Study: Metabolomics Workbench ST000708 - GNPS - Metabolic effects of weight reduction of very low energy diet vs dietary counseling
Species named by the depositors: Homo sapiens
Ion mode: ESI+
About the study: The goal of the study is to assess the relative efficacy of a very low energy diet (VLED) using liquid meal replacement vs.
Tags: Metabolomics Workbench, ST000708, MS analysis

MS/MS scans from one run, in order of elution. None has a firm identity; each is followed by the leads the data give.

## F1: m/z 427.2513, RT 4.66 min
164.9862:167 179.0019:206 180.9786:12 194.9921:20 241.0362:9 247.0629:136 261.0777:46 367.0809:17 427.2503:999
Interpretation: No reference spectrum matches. Candidate ion formulas, none certain: C23H39O5S+, score 0.29.

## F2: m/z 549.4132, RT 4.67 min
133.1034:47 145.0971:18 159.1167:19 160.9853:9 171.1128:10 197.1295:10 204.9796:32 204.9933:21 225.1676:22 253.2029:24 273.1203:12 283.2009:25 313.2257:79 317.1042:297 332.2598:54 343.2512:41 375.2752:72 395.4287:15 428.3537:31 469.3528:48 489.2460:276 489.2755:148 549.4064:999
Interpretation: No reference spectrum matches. No confident formula. Fragments with one fitting formula: 159.1167 C12H15+, 145.0971 C6H13N2O2+.

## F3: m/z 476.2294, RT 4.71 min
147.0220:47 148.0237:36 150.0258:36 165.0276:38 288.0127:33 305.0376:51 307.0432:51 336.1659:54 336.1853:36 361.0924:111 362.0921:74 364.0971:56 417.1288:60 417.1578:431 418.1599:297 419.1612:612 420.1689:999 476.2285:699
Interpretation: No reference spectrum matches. No confident formula. Precursor loses C4H8 to 420.1689, C3H9N to 417.1578.

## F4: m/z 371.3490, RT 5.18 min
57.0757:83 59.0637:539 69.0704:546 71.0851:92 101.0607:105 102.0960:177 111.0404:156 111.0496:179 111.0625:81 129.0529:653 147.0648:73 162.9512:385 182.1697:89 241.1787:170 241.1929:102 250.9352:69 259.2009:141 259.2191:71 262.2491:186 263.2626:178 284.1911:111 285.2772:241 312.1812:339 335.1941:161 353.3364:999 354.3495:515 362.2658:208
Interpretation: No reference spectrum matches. No confident formula. Fragments with one fitting formula: 101.0607 C5H9O2+, 71.0851 C5H11+, 69.0704 C5H9+.

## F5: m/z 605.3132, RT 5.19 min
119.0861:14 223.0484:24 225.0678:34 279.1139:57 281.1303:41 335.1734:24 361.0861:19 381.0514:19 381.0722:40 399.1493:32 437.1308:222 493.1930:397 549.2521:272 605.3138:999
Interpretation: Tentatively Bis (2,4-di-tert-butylphenyl) pentaerythritol diphosphite, CC(C)(C)c1ccc(OP2OCC3(CO2)COP(Oc2ccc(C(C)(C)C)cc2C(C)(C)C)OC3)c(C(C)(C)C)c1 (C33H50O6P2, [M+H]+). (p = 0.60).
Assigned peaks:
  m/z 223.0484 C4H17O6P2+
  m/z 225.0678 C11H14O3P+
  m/z 281.1303 C15H22O3P+
  m/z 335.1734 C12H33O6P2+
  m/z 399.1493 C19H29O5P2+
  m/z 493.1930 C25H35O6P2+
  m/z 549.2521 C29H43O6P2+ loss of C4H8
  m/z 605.3138 C33H51O6P2+ precursor
Possible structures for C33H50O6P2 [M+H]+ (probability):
  Bis (2,4-di-tert-butylphenyl) pentaerythritol diphosphite, CC(C)(C)c1ccc(OP2OCC3(CO2)COP(Oc2ccc(C(C)(C)C)cc2C(C)(C)C)OC3)c(C(C)(C)C)c1: 60%
  CC(C)(C)c1cccc(C(C)(C)C)c1OP1OCC2(CO1)COP(Oc1c(C(C)(C)C)cccc1C(C)(C)C)OC2: 9%
  other: 31%

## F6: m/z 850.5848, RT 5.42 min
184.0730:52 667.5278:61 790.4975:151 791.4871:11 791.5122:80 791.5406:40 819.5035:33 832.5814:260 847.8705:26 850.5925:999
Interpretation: Tentative composition C46H84NNaO9P+. The selected precursor is its M+2 isotope peak. (p = 0.56)

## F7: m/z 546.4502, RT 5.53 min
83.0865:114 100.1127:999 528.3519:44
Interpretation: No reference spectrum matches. Candidate ion formulas, none certain: C34H60NO4+, score 0.58. If C34H60NO4+: peaks explained: 100.1127 C6H14N+, 83.0865 C6H11+.

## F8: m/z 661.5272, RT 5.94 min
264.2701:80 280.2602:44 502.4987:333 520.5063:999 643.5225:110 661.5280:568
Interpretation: Probably PE-Cer 34:1;O2, C36H73N2O6P, as [M+H]+. (p = 0.73).
Assigned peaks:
  m/z 264.2701 C18H34N+
  m/z 502.4987 C34H64NO+
  m/z 520.5063 C34H66NO2+
  m/z 661.5280 C36H74N2O6P+ precursor

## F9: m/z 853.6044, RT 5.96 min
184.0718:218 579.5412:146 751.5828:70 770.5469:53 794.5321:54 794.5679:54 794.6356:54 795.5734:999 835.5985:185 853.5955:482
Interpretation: Tentative composition C47H86N2O9P+.
Assigned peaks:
  m/z 770.5469 C46H77NO6P+ loss of CH9NO3
  m/z 794.5321 C44H77NO9P+ loss of C3H9N
  m/z 794.5679 C45H81NO8P+ loss of C2H5NO
  m/z 795.5734 C45H82NO8P+•
  m/z 835.5985 C47H84N2O8P+ loss of H2O

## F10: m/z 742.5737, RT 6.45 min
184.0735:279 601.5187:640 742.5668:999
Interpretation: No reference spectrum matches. Candidate ion formulas, none certain: C42H81NO7P+, score 0.69. Top candidate: [M+H]+ of C42H80NO7P. If C42H81NO7P+: main product ions: 601.5187 C39H69O4+, 184.0735 C5H15NO4P+.

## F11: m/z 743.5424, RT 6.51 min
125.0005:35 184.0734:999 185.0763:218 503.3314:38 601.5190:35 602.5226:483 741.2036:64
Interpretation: Tentative composition C41H77NO8P+. Class: Glycerophospholipids. The selected precursor is its M+1 isotope peak. (p = 0.77)

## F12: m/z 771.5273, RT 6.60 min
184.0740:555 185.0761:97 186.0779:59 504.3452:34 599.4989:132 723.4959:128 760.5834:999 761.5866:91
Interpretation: Tentative composition C41H76N2O9P+.

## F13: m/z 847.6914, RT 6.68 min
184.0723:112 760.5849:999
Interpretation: Probably PC 39:1, C47H92NO8P, as [M+NH4]+. A better scan would help confirm this. (p = 0.71).
Assigned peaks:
  m/z 184.0723 C5H15NO4P+
  m/z 760.5849 C42H83NO8P+ loss of C5H13N

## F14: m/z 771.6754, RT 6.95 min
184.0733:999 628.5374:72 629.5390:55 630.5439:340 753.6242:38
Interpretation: Probably SM 40:0;O2, C45H93N2O6P, as [M+H-H2O]+. (p = 0.79).
Assigned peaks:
  m/z 184.0733 C5H15NO4P+
  m/z 629.5390 C36H74N2O4P+

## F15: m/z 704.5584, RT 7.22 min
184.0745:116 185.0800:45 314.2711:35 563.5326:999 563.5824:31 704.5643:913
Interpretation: Ion formula C39H79NO7P+; adduct and structure open. Class: Glycerophospholipids. A better scan would help confirm this. (p = 0.95).
Assigned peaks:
  m/z 184.0745 C5H15NO4P+
  m/z 704.5643 C39H79NO7P+ precursor

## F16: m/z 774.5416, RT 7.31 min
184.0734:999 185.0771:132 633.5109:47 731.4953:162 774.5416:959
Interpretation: Tentative composition C43H78NNaO7P+. A better scan would help confirm this. (p = 0.76).
Assigned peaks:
  m/z 731.4953 C41H73NaO7P+ loss of C2H5N
  m/z 774.5416 C43H78NNaO7P+ precursor
